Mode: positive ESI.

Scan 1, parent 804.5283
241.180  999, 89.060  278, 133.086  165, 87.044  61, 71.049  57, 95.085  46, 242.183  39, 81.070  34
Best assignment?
Low-mass fragments fit 89.060 C4H9O2+, 87.044 C4H7O2+. Formula: undetermined. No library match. Elutes at 5.2 min.

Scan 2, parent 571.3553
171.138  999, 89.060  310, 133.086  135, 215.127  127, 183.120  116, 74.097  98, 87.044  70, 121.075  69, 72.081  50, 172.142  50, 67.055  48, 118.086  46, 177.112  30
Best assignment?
Low-mass fragments fit 121.075 C7H9N2+, 89.060 C4H9O2+, 87.044 C4H7O2+, 74.097 C4H12N+, 72.081 C4H10N+. Formula: undetermined. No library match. Elutes at 5.2 min.

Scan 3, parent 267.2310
98.984  999, 95.085  873 = C7H11+, 81.070  622 = C6H9+, 109.101  491 = C8H13+, 67.054  341 = C5H7+, 135.117  306 = C10H15+, 149.132  273 = C11H17+, 93.070  243 = C7H9+, 121.101  222 = C9H13+, 267.231  219 = C17H31O2+ (precursor), 107.085  211 = C8H11+, 83.086  199 = C6H11+, 123.117  168 = C9H15+, 71.049  147 = C4H7O+
What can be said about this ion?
Likely formula C17H30O2 ([M+H]+, ion C17H31O2+). Confidence 0.78. Elutes at 5.5 min.

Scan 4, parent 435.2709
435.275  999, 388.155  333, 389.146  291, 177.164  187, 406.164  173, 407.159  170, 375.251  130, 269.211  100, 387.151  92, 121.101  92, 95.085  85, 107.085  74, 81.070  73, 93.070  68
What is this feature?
Mass differences fit C2H4O2 to 375.251. Low-mass fragments fit 121.101 C9H13+, 107.085 C8H11+, 95.085 C7H11+, 93.070 C7H9+, 81.070 C6H9+. Formula: undetermined. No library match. Elutes at 5.7 min.

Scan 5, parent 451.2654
363.178  999 = C18H28NaO6+, 182.055  896, 195.063  590 = C8H12NaO4+, 391.208  399 = C20H32NaO6+, 423.170  342, 405.158  325, 125.021  283 = C4H6NaO3+, 331.188  273, 165.052  248 = C7H10NaO3+, 199.169  233 = C12H23O2+, 295.150  185 = C14H24NaO5+, 122.034  181, 321.167  179 = C16H26NaO5+, 419.176  121
Annotation?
Tentative composition C23H40NaO7+. This ion alone may not settle the call. Confidence 0.58. Elutes at 5.9 min.

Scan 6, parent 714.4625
171.138  999 = C10H19O2+, 371.162  738 = C25H23O3+, 89.060  611 = C4H9O2+, 201.112  375 = C10H17O4+, 133.086  311, 87.044  210 = C4H7O2+, 71.086  109 = C5H11+, 372.166  98, 177.112  94 = C8H17O4+, 57.070  92 = C4H9+, 73.029  85 = C3H5O2+, 283.226  65 = C17H31O3+, 73.065  61 = C4H9O+, 199.169  52 = C12H23O2+
Best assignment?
Tentative composition C34H68NO14+. This ion alone may not settle the call. Confidence 0.82. Elutes at 6.0 min.

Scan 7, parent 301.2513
240.232  999, 95.085  976 = C7H11+, 81.070  848 = C6H9+, 282.278  736, 67.055  717 = C5H7+, 301.252  459 = C21H33O+ (precursor), 109.101  435 = C8H13+, 89.060  368, 81.034  333 = C5H5O+, 283.282  327, 123.117  276 = C9H15+, 121.101  240 = C9H13+, 93.070  192 = C7H9+, 69.070  186 = C5H9+
Annotation?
The ion is C21H33O+. Confidence 0.99. Elutes at 6.3 min.

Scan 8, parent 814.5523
227.201  999 = C14H27O2+, 201.112  344 = C10H17O4+, 255.232  297 = C16H31O2+, 89.060  272 = C4H9O2+, 87.044  138 = C4H7O2+, 133.086  134, 95.085  66 = C7H11+, 103.039  60 = C4H7O3+, 57.070  56 = C4H9+, 83.085  54 = C6H11+, 71.086  52 = C5H11+, 67.055  48 = C5H7+, 177.112  45 = C8H17O4+, 245.138  44 = C12H21O5+
Best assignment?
Tentative composition C40H80NO15+. This ion alone may not settle the call. Confidence 0.67. Elutes at 7.2 min.

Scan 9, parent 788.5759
89.060  999 = C4H9O2+, 269.247  890 = C17H33O2+, 133.086  556, 59.050  378 = C3H7O+, 87.044  314 = C4H7O2+, 71.086  186 = C5H11+, 57.070  178 = C4H9+, 73.029  160 = C3H5O2+, 95.085  148 = C7H11+, 177.112  143 = C8H17O4+, 81.070  143 = C6H9+, 85.101  117 = C6H13+, 93.070  109 = C7H9+, 121.101  102 = C9H13+
What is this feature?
Tentative composition C39H82NO14+. Confidence 0.51. Elutes at 7.6 min.
Structure candidates for C39H78O14 [M+NH4]+, most likely first: CCCCCCCCCCCCCCC(=O)OCCOCCOCCOCCOCCOCCOCCOCCOCCOCCOCCOCCO (0.47); other (0.53)

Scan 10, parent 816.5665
283.262  999 = C18H35O2+, 103.039  199 = C4H7O3+, 89.060  102 = C4H9O2+, 284.266  71, 133.086  69, 87.044  54 = C4H7O2+
Best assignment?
Tentatively CCCCCCCCCCCCCCCC(=O)OCCOCCOCCOCCOCCOCCOCCOCCOCCOCCOCCOCC(=O)O or a related isomer (C40H78O15, [M+NH4]+). Class: Carboxylic acids and derivatives. Confidence 0.65. Elutes at 7.8 min.
Structure candidates for C40H78O15 [M+NH4]+, most likely first: CCCCCCCCCCCCCCCC(=O)OCCOCCOCCOCCOCCOCCOCCOCCOCCOCCOCCOCC(=O)O (0.65); other (0.35)

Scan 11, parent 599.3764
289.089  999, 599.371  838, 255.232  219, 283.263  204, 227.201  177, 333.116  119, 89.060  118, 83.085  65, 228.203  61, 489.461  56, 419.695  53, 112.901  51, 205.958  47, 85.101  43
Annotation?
Low-mass fragments fit 89.060 C4H9O2+, 83.085 C6H11+. Ranked ion formulas (unconfirmed): C30H56NaO10+ (score 0.34, explains 72%); C36H55O5S+ (score 0.12, explains 72%). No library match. Elutes at 8.5 min.

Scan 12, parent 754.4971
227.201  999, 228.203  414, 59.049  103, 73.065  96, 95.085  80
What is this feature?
Low-mass fragments fit 95.085 C7H11+, 59.049 C3H7O+. Formula: undetermined. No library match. Elutes at 9.3 min.

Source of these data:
Sample origin: Homo sapiens
Acquired on: Q Exactive
Study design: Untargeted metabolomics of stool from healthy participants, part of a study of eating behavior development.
Method: C18 RP-UHPLC, Q Exactive, positive mode
Material: stool
Extract: ethanol-water (9:1)
Clinical group: healthy
Title: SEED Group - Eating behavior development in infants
